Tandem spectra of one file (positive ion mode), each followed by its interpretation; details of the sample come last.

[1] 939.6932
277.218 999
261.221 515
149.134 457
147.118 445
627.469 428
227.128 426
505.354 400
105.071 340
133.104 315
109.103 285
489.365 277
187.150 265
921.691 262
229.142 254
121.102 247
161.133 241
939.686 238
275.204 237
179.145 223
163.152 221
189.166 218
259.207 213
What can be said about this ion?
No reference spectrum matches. Formula: undetermined. Losses from the precursor: H2O to 921.691. Low-mass fragments fit 161.133 C12H17+, 149.134 C11H17+, 121.102 C9H13+, 105.071 C8H9+. Retention 9.2 min.

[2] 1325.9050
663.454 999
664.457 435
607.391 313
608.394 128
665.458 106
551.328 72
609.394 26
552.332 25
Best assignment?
Tentative composition C84H127O8P2+. Another ion of the same compound would help confirm this. Some main peaks are unassigned, so the spectrum may be mixed. Retention 10.2 min.

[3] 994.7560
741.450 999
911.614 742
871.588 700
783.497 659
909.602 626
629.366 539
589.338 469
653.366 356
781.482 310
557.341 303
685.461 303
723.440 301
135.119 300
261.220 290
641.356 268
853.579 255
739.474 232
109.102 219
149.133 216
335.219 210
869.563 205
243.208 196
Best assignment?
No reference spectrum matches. Formula: undetermined. Low-mass fragments fit 149.133 C11H17+, 109.102 C8H13+. Retention 9.4 min.

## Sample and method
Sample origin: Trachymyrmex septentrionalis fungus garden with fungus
Acquired on: maXis
This injection: material: fungus garden; strain: JKS1884; method: C18 reverse phase, ESI positive, maXis Q-TOF; extract: dichloromethane-methanol 2:1
Study: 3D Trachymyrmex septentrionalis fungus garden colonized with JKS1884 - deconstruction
